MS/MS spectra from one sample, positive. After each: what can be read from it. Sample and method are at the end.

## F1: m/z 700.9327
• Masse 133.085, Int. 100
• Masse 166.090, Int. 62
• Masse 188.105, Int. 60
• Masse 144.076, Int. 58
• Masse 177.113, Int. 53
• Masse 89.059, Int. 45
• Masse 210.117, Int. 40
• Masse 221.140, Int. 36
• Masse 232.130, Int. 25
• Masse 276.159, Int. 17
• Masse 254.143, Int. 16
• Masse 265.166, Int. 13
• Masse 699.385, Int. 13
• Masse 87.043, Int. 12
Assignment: Small ions: 89.059 C4H9O2+, 87.043 C4H7O2+. Retention time: 256 s.

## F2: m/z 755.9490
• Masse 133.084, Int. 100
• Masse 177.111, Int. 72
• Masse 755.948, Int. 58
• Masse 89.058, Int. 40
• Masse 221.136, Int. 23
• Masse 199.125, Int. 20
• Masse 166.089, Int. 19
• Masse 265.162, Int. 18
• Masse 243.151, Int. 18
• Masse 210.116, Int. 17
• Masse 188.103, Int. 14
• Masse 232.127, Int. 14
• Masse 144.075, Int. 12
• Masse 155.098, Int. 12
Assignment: Small ions: 144.075 C5H10N3O2+, 89.058 C4H9O2+. Retention time: 259 s.

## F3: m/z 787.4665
• Masse 133.082, Int. 100
• Masse 177.108, Int. 80
• Masse 221.133, Int. 39 [C6H17N6O3+]
• Masse 89.057, Int. 38
• Masse 124.078, Int. 33
• Masse 146.090, Int. 27
• Masse 155.095, Int. 21
• Masse 188.100, Int. 17
• Masse 166.086, Int. 16
• Masse 168.104, Int. 16
• Masse 144.072, Int. 14
• Masse 265.158, Int. 14
• Masse 190.115, Int. 14
• Masse 175.093, Int. 13
Assignment: Ion formula probably C39H63N8O9+. This spectrum alone may not be enough to confirm it. Retention time: 314 s.

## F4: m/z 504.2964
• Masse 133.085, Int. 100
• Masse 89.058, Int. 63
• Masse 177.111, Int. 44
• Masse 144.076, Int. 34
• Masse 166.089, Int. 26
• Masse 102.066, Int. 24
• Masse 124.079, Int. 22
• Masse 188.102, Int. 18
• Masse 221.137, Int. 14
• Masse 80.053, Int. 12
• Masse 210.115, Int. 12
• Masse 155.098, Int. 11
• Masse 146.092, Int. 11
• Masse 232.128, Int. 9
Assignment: Small ions: 89.058 C4H9O2+. Retention time: 259 s.

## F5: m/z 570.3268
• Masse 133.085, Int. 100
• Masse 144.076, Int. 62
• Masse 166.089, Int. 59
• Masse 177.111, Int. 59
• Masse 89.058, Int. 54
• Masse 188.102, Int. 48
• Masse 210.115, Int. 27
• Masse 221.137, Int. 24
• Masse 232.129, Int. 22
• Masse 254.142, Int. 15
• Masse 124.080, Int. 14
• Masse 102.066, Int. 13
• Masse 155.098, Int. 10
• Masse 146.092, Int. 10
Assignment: Small ions: 89.058 C4H9O2+. Retention time: 264 s.

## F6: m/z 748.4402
• Masse 133.084, Int. 100
• Masse 177.110, Int. 85
• Masse 89.058, Int. 41 [C4H9O2+]
• Masse 221.136, Int. 31 [C10H21O5+]
• Masse 124.078, Int. 28
• Masse 166.089, Int. 24
• Masse 102.066, Int. 24 [C3H8N3O+]
• Masse 188.101, Int. 22 [C7H14N3O3+]
• Masse 144.075, Int. 21 [C5H10N3O2+]
• Masse 146.091, Int. 20 [C5H12N3O2+]
• Masse 155.097, Int. 18
• Masse 168.107, Int. 17
• Masse 117.089, Int. 15 [C6H13O2+]
• Masse 232.127, Int. 14 [C9H18N3O4+]
Assignment: Ion formula probably C32H66N3O16+. Retention time: 309 s.
Possible structures for C32H65N3O16 [M+H]+ (probability): [N-]=[N+]=NCCOCCOCCOCCOCCOCCOCCOCCOCCOCCOCCOCCOCCOCCOCCOCCO, p=46% | other, p=54%

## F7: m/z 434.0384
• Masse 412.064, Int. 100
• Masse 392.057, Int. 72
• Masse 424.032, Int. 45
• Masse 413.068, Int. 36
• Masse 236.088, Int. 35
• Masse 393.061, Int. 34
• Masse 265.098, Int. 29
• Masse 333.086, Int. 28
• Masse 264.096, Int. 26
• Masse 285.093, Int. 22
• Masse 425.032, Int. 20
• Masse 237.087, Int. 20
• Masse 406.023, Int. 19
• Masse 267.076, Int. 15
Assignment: Composition C17H12F3N3NaO4S+; not identified further. Another ion of the same compound would help confirm this. Some main peaks are unassigned, so the spectrum may be mixed. Retention time: 308 s.

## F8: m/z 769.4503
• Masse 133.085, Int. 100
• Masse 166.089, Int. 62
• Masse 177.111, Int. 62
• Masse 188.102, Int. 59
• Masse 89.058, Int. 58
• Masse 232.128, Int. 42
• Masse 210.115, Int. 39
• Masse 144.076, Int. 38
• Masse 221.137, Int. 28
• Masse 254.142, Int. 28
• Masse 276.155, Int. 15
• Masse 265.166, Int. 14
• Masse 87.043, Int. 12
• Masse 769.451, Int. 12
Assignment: Small ions: 89.058 C4H9O2+, 87.043 C4H7O2+. Retention time: 261 s.

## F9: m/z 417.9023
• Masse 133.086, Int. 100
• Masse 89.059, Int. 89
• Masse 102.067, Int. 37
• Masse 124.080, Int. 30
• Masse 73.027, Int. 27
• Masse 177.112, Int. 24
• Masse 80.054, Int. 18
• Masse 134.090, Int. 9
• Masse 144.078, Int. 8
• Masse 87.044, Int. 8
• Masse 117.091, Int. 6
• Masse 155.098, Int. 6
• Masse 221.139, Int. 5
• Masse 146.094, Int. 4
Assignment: Small ions: 89.059 C4H9O2+, 73.027 C3H5O2+. Retention time: 249 s.

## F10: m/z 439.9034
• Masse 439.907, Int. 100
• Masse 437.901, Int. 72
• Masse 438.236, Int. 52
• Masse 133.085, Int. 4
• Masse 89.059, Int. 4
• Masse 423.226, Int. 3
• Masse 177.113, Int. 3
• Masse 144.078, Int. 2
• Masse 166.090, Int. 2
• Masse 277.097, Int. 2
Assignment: Small ions: 89.059 C4H9O2+. Retention time: 249 s.

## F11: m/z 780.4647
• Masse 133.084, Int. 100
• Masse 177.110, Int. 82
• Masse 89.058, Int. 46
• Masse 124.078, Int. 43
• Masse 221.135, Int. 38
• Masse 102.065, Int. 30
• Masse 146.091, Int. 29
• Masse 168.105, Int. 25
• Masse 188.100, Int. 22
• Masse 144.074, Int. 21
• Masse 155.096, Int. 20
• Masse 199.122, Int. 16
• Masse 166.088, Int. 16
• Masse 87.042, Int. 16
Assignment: Small ions: 146.091 C5H12N3O2+, 102.065 C3H8N3O+. Retention time: 317 s.

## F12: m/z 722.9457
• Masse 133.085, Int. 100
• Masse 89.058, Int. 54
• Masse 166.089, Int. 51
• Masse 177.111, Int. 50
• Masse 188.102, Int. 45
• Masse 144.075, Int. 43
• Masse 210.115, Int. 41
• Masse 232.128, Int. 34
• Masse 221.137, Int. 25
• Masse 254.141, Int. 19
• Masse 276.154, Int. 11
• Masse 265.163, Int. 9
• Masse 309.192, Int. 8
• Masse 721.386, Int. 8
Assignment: Small ions: 144.075 C5H10N3O2+, 89.058 C4H9O2+. Retention time: 258 s.

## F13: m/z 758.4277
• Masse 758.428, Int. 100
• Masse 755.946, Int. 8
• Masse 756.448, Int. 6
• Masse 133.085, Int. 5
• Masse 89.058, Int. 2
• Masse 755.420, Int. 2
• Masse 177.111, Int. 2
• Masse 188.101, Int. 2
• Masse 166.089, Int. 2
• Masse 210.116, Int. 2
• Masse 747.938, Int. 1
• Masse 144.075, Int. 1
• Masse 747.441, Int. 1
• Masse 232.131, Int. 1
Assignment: Small ions: 144.075 C5H10N3O2+, 89.058 C4H9O2+. Retention time: 258 s.

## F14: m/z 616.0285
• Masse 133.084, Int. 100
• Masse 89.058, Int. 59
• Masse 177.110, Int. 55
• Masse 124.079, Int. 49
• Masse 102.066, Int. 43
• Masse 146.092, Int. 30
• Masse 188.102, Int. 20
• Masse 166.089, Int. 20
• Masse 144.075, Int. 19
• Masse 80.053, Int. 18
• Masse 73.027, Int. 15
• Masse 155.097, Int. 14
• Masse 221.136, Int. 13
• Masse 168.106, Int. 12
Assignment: Small ions: 144.075 C5H10N3O2+, 89.058 C4H9O2+, 73.027 C3H5O2+. Retention time: 319 s.

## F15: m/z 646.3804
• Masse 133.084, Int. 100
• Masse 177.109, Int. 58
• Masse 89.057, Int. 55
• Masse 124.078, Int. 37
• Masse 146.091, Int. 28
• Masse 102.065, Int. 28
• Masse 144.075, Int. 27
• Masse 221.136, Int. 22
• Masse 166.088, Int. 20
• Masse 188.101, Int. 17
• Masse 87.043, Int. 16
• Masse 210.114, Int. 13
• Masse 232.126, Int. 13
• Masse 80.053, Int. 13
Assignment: Ion formula probably C32H56NO12+. This spectrum alone may not be enough to confirm it. Some main peaks are unassigned, so the spectrum may be mixed. Retention time: 316 s.

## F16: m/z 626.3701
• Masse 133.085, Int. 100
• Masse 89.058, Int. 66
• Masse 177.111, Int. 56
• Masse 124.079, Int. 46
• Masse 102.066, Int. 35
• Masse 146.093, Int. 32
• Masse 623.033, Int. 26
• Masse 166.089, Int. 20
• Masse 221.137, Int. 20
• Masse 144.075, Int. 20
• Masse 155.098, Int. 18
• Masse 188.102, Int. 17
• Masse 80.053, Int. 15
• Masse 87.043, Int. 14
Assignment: Small ions: 144.075 C5H10N3O2+, 89.058 C4H9O2+, 87.043 C4H7O2+. Retention time: 318 s.

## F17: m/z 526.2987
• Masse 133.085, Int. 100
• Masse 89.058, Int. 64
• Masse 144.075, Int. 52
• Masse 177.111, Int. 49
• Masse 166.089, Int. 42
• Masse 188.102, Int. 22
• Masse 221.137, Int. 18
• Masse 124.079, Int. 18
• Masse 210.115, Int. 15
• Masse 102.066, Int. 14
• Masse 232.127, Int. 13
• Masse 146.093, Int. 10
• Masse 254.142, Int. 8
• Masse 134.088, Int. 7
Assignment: Small ions: 144.075 C5H10N3O2+, 89.058 C4H9O2+. Retention time: 260 s.

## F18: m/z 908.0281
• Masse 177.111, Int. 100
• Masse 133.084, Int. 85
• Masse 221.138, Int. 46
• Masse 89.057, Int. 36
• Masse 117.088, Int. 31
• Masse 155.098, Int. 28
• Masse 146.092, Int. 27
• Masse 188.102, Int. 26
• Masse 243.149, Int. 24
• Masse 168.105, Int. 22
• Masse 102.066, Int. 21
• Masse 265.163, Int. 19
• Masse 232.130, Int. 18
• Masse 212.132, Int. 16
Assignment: Unknown. Retention time: 318 s.

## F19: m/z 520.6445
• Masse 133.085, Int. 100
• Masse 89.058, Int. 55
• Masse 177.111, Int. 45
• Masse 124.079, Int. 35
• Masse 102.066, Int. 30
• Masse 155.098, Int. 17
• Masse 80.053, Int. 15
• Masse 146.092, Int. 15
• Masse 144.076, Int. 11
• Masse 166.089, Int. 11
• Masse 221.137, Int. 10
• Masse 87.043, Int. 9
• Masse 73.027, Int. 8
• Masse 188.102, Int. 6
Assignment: Small ions: 89.058 C4H9O2+, 87.043 C4H7O2+, 73.027 C3H5O2+. Retention time: 261 s.

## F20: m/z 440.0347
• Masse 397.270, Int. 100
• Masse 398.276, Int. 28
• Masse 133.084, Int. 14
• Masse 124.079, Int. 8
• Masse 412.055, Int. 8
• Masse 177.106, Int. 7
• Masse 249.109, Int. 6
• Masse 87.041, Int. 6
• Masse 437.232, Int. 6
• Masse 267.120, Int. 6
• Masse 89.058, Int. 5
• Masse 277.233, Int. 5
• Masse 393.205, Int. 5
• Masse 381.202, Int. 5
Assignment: Small ions: 89.058 C4H9O2+. Retention time: 310 s.

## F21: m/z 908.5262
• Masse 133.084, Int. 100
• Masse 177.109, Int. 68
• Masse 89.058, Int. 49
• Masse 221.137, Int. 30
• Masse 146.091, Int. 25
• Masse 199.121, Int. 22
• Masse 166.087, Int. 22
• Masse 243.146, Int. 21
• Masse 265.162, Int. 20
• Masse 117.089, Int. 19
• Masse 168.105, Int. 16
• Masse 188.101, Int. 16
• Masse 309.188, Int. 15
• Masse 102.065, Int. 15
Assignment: Small ions: 146.091 C5H12N3O2+, 102.065 C3H8N3O+. Retention time: 317 s.

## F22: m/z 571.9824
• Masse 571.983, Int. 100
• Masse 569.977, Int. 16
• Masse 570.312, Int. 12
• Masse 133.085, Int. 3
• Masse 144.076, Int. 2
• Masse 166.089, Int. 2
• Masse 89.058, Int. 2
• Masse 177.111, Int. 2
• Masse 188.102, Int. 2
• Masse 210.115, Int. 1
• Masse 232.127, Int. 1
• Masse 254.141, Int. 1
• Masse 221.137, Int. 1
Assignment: Small ions: 89.058 C4H9O2+. Retention time: 264 s.

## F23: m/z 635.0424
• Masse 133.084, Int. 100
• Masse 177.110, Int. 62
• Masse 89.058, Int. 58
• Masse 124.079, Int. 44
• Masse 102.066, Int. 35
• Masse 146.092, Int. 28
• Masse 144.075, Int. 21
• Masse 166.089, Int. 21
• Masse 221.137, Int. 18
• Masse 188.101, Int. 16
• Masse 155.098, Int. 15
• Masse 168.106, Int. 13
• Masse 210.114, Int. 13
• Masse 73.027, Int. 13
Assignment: Small ions: 144.075 C5H10N3O2+, 89.058 C4H9O2+. Retention time: 319 s.

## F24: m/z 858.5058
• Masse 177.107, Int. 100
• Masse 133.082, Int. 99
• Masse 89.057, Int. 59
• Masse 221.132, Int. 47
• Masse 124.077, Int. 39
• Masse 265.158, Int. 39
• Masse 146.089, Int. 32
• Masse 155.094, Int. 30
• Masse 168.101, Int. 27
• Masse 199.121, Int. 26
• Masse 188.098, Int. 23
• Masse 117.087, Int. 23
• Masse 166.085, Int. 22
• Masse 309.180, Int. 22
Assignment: Small ions: 168.101 C9H14NO2+, 166.085 C9H12NO2+. Retention time: 316 s.

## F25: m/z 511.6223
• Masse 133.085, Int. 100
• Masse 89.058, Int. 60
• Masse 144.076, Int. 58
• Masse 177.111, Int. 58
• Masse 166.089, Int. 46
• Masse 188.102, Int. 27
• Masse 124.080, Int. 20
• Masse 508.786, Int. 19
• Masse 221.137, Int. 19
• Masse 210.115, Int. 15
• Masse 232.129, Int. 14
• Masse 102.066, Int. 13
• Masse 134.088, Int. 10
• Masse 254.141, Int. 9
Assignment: Small ions: 89.058 C4H9O2+. Retention time: 259 s.

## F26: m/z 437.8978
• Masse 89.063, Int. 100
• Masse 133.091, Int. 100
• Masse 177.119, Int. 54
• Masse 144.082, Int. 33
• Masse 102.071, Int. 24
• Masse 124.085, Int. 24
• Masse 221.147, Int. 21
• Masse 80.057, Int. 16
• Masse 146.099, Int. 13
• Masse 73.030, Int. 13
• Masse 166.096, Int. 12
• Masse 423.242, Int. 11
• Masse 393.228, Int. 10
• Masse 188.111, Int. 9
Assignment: Small ions: 166.096 C8H12N3O+, 124.085 C6H10N3+. Retention time: 250 s.

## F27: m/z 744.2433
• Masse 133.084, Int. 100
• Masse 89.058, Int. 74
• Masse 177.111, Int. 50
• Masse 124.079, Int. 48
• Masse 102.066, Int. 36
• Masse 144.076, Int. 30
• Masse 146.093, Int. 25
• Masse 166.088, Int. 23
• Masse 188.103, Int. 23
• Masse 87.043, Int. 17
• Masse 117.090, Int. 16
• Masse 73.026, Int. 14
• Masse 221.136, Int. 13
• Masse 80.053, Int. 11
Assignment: Small ions: 89.058 C4H9O2+, 87.043 C4H7O2+. Retention time: 318 s.

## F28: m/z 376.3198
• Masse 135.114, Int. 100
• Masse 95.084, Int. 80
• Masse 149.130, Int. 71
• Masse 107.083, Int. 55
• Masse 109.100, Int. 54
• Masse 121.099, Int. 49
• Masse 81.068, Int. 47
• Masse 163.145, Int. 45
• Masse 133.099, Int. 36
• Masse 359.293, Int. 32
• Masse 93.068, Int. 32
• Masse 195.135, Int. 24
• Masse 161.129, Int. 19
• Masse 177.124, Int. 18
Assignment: Small ions: 109.100 C8H13+, 93.068 C7H9+. Retention time: 316 s.

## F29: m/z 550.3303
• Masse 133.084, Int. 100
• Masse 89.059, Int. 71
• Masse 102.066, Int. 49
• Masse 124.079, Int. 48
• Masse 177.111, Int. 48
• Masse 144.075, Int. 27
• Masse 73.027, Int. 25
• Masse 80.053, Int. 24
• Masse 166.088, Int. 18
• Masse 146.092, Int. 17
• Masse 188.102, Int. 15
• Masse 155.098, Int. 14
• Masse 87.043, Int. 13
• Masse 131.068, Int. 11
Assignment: Small ions: 144.075 C5H10N3O2+, 89.059 C4H9O2+, 87.043 C4H7O2+, 73.027 C3H5O2+. Retention time: 319 s.

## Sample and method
Source: Homo sapiens
MS platform: maXis
Preparation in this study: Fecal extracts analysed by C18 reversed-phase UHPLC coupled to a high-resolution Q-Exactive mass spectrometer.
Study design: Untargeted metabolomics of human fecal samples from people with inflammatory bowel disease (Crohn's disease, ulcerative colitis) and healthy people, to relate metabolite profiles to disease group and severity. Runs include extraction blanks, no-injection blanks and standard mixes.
Clinical group: Crohn's disease
Material: feces
Dataset: IBD Severity Part 2 Human Samples
MassIVE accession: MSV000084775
